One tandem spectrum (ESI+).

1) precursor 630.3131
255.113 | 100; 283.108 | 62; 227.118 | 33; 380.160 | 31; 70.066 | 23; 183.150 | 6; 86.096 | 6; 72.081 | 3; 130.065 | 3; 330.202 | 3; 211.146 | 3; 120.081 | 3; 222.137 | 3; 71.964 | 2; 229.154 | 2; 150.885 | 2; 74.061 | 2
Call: Fragments with one fitting formula: 86.096 C5H12N+, 70.066 C4H8N+. Often a marker: 70.066 (proline immonium); isomers are possible. No formula scored well. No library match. Retention 7.0 min.

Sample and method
Species: Eggerthella sp
MS platform: Q Exactive
Time: 120 h
Medium: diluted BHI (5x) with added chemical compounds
Extract: methanol-water (1:1)
Setting: anaerobic culture
Method: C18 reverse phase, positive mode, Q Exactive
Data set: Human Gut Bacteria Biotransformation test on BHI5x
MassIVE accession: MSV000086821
